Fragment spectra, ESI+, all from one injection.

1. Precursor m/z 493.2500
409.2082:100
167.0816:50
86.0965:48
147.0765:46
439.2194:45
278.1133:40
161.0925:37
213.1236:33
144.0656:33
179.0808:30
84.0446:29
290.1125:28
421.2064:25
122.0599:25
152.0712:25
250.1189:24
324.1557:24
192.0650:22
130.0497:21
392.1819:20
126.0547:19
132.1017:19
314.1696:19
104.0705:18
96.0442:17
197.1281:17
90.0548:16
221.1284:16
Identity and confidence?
C20H37N4O10+; most likely C20H36N4O10 as [M+H]+. No structure assigned. Likely class: Carboxylic acids and derivatives. A better scan would help confirm this. Estimated probability 0.80. tR 0.9 min.
Annotated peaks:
  m/z 439.2194 C20H31N4O7+ loss of 3 H2O
  m/z 392.1819 C19H26N3O6+
  m/z 324.1557 C17H24O6+•
  m/z 314.1696 C14H24N3O5+
  m/z 250.1189 C12H16N3O3+
  m/z 221.1284 C12H17N2O2+
  m/z 213.1236 C10H17N2O3+
  m/z 197.1281 C10H17N2O2+
  m/z 192.0650 C10H10NO3+
  m/z 179.0808 C9H11N2O2+
  m/z 167.0816 C8H11N2O2+
  m/z 161.0925 C6H13N2O3+
  m/z 152.0712 C8H10NO2+
  m/z 147.0765 C5H11N2O3+
  m/z 144.0656 C6H10NO3+
  m/z 132.1017 C6H14NO2+
  m/z 130.0497 C5H8NO3+
  m/z 126.0547 C6H8NO2+
  m/z 122.0599 C7H8NO+
  m/z 104.0705 C4H10NO2+
  m/z 96.0442 C5H6NO+
  m/z 90.0548 C3H8NO2+
  m/z 86.0965 C5H12N+
  m/z 84.0446 C4H6NO+

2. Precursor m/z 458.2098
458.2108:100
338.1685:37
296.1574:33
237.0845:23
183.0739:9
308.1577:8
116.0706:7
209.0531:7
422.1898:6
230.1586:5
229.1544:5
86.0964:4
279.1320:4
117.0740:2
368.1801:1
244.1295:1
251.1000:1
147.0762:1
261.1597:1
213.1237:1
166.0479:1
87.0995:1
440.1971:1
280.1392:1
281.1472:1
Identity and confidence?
Ion formula probably C18H33N3NaO9+. Estimated probability 0.63. tR 0.9 min.
Annotated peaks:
  m/z 458.2108 C18H33N3NaO9+ precursor
  m/z 338.1685 C14H25N3NaO5+
  m/z 308.1577 C13H23N3NaO4+
  m/z 296.1574 C12H23N3NaO4+
  m/z 279.1320 C12H20N2NaO4+
  m/z 237.0845 C9H14N2NaO4+
  m/z 229.1544 C11H21N2O3+
  m/z 209.0531 C7H10N2NaO4+
  m/z 183.0739 C6H12N2NaO3+
  m/z 116.0706 C5H10NO2+
  m/z 86.0964 C5H12N+

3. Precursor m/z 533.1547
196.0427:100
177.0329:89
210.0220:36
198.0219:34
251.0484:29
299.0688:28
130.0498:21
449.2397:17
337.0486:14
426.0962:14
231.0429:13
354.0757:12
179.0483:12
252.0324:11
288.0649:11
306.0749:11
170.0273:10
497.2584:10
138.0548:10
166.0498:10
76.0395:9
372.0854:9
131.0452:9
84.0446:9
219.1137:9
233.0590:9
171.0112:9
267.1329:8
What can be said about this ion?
C20H29N4O11S+; most likely C20H28N4O11S as [M+H]+. No structure assigned. Likely class: Carboxylic acids and derivatives. Estimated probability 0.80. tR 0.9 min.
Annotated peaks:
  m/z 426.0962 C17H20N3O8S+
  m/z 372.0854 C14H18N3O7S+
  m/z 354.0757 C14H16N3O6S+
  m/z 337.0486 C14H13N2O6S+
  m/z 299.0688 C12H15N2O5S+
  m/z 267.1329 C13H19N2O4+
  m/z 252.0324 C11H10NO4S+
  m/z 219.1137 C12H15N2O2+
  m/z 210.0220 C9H8NO3S+
  m/z 198.0219 C8H8NO3S+
  m/z 196.0427 C9H10NO2S+
  m/z 171.0112 C7H7O3S+
  m/z 170.0273 C7H8NO2S+
  m/z 166.0498 C8H8NO3+
  m/z 138.0548 C7H8NO2+
  m/z 131.0452 C4H7N2O3+
  m/z 130.0498 C5H8NO3+
  m/z 84.0446 C4H6NO+
  m/z 76.0395 C2H6NO2+

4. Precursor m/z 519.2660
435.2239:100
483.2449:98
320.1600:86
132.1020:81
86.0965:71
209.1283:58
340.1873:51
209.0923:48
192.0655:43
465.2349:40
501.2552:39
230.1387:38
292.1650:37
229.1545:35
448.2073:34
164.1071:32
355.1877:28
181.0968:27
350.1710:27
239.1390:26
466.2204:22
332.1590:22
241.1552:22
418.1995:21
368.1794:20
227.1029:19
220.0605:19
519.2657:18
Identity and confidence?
C22H39N4O10+; most likely C22H38N4O10 as [M+H]+. No structure assigned. Estimated probability 0.75. tR 0.9 min.
Annotated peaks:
  m/z 519.2657 C22H39N4O10+ precursor
  m/z 501.2552 C22H37N4O9+ loss of H2O
  m/z 483.2449 C22H35N4O8+ loss of 2 H2O
  m/z 466.2204 C22H32N3O8+ loss of 2 H2O + NH3
  m/z 465.2349 C22H33N4O7+ loss of 3 H2O
  m/z 448.2073 C22H30N3O7+ loss of H9NO3
  m/z 418.1995 C21H28N3O6+
  m/z 355.1877 C17H27N2O6+
  m/z 350.1710 C19H26O6+•
  m/z 340.1873 C16H26N3O5+
  m/z 332.1590 C14H24N2O7+•
  m/z 292.1650 C15H22N3O3+
  m/z 241.1552 C12H21N2O3+
  m/z 239.1390 C12H19N2O3+
  m/z 230.1387 C11H20NO4+
  m/z 229.1545 C11H21N2O3+
  m/z 227.1029 C10H15N2O4+
  m/z 220.0605 C11H10NO4+
  m/z 209.1283 C11H17N2O2+
  m/z 209.0923 C10H13N2O3+
  m/z 192.0655 C10H10NO3+
  m/z 181.0968 C9H13N2O2+
  m/z 164.1071 C10H14NO+
  m/z 132.1020 C6H14NO2+
  m/z 86.0965 C5H12N+

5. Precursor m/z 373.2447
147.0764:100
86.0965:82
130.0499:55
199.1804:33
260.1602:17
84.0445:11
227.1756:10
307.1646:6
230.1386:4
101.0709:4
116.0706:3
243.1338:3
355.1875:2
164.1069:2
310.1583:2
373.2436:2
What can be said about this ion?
[M+H]+ of C17H32N4O5; a weak lead is Ile-Ile-Gln, CCC(C)C(N)C(=O)NC(C(=O)NC(CCC(N)=O)C(=O)O)C(C)CC or something close to it. Likely class: Polypeptides. Estimated probability 0.52. tR 0.9 min.
Ranked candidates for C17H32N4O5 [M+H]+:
  Leu-Leu-Gln, CC(C)CC(N)C(=O)NC(CC(C)C)C(=O)NC(CCC(N)=O)C(=O)O (0.12)
  Ile-Ile-Gln, CCC(C)C(N)C(=O)NC(C(=O)NC(CCC(N)=O)C(=O)O)C(C)CC (0.09)
  Leu-Ile-Gln, CCC(C)C(NC(=O)C(N)CC(C)C)C(=O)NC(CCC(N)=O)C(=O)O (0.08)
  Ile-Leu-Gln, CCC(C)C(N)C(=O)NC(CC(C)C)C(=O)NC(CCC(N)=O)C(=O)O (0.07)
  something else (0.64)
Annotated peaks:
  m/z 373.2436 C17H33N4O5+ precursor
  m/z 260.1602 C11H22N3O4+
  m/z 230.1386 C11H20NO4+
  m/z 227.1756 C12H23N2O2+
  m/z 199.1804 C11H23N2O+
  m/z 147.0764 C5H11N2O3+
  m/z 130.0499 C5H8NO3+
  m/z 101.0709 C4H9N2O+
  m/z 86.0965 C5H12N+
  m/z 84.0445 C4H6NO+

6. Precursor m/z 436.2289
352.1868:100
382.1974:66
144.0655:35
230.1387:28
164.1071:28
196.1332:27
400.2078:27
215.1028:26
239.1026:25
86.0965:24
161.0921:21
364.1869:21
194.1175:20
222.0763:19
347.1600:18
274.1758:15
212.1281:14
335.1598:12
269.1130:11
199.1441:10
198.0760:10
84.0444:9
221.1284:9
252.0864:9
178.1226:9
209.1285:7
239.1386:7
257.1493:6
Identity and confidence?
C18H34N3O9+; most likely C18H33N3O9 as [M+H]+. No structure assigned. Estimated probability 0.78. tR 0.9 min.
Annotated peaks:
  m/z 400.2078 C18H30N3O7+ loss of 2 H2O
  m/z 382.1974 C18H28N3O6+ loss of 3 H2O
  m/z 364.1869 C18H26N3O5+ loss of H8O4
  m/z 352.1868 C17H26N3O5+ loss of CH8O4
  m/z 347.1600 C18H23N2O5+ loss of H11NO4
  m/z 335.1598 C17H23N2O5+
  m/z 274.1758 C12H24N3O4+
  m/z 257.1493 C12H21N2O4+
  m/z 239.1386 C12H19N2O3+
  m/z 239.1026 C11H15N2O4+
  m/z 230.1387 C11H20NO4+
  m/z 222.0763 C11H12NO4+
  m/z 221.1284 C12H17N2O2+
  m/z 215.1028 C9H15N2O4+
  m/z 212.1281 C11H18NO3+
  m/z 209.1285 C11H17N2O2+
  m/z 199.1441 C10H19N2O2+
  m/z 198.0760 C9H12NO4+
  m/z 196.1332 C11H18NO2+
  m/z 194.1175 C11H16NO2+
  m/z 178.1226 C11H16NO+
  m/z 164.1071 C10H14NO+
  m/z 161.0921 C6H13N2O3+
  m/z 144.0655 C6H10NO3+
  m/z 86.0965 C5H12N+
  m/z 84.0444 C4H6NO+

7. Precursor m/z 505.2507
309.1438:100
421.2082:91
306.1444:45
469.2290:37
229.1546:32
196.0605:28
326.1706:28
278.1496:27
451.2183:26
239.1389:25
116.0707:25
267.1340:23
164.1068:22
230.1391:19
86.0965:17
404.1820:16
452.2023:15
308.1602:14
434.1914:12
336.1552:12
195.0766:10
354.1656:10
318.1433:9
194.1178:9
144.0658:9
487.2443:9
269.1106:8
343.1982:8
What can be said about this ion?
Ion formula probably C21H37N4O10+. Estimated probability 0.64. tR 0.9 min.
Annotated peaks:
  m/z 469.2290 C21H33N4O8+ loss of 2 H2O
  m/z 452.2023 C21H30N3O8+ loss of 2 H2O + NH3
  m/z 451.2183 C21H31N4O7+ loss of 3 H2O
  m/z 434.1914 C21H28N3O7+ loss of H9NO3
  m/z 404.1820 C20H26N3O6+
  m/z 354.1656 C16H24N3O6+
  m/z 343.1982 C15H27N4O5+
  m/z 336.1552 C18H24O6+•
  m/z 326.1706 C15H24N3O5+
  m/z 309.1438 C15H21N2O5+
  m/z 308.1602 C15H22N3O4+
  m/z 278.1496 C14H20N3O3+
  m/z 267.1340 C13H19N2O4+
  m/z 239.1389 C12H19N2O3+
  m/z 230.1391 C11H20NO4+
  m/z 229.1546 C11H21N2O3+
  m/z 196.0605 C9H10NO4+
  m/z 195.0766 C9H11N2O3+
  m/z 194.1178 C11H16NO2+
  m/z 164.1068 C10H14NO+
  m/z 144.0658 C6H10NO3+
  m/z 116.0707 C5H10NO2+
  m/z 86.0965 C5H12N+

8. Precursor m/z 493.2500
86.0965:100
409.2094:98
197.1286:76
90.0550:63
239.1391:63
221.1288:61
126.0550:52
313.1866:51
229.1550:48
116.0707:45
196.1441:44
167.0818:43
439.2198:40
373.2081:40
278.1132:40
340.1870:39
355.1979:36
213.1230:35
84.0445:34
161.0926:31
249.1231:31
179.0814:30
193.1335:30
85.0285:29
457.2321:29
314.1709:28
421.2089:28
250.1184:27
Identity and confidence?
C20H37N4O10+; most likely C20H36N4O10 as [M+H]+. No structure assigned. Estimated probability 0.76. tR 1.0 min.
Annotated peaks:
  m/z 439.2198 C20H31N4O7+ loss of 3 H2O
  m/z 409.2094 C19H29N4O6+ loss of CH8O4
  m/z 340.1870 C16H26N3O5+
  m/z 314.1709 C14H24N3O5+
  m/z 313.1866 C14H25N4O4+
  m/z 250.1184 C12H16N3O3+
  m/z 249.1231 C13H17N2O3+
  m/z 239.1391 C12H19N2O3+
  m/z 229.1550 C11H21N2O3+
  m/z 221.1288 C12H17N2O2+
  m/z 213.1230 C10H17N2O3+
  m/z 197.1286 C10H17N2O2+
  m/z 196.1441 C10H18N3O+
  m/z 193.1335 C11H17N2O+
  m/z 179.0814 C9H11N2O2+
  m/z 167.0818 C8H11N2O2+
  m/z 161.0926 C6H13N2O3+
  m/z 126.0550 C6H8NO2+
  m/z 116.0707 C5H10NO2+
  m/z 90.0550 C3H8NO2+
  m/z 86.0965 C5H12N+
  m/z 85.0285 C4H5O2+
  m/z 84.0445 C4H6NO+

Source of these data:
Species: Zea mays, Bacillus subtilis
MS platform: Q-Exactive
Preparation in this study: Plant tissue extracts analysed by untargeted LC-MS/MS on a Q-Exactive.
Material: seed
Time: time point T1
Title: Corn Time Laps II
MassIVE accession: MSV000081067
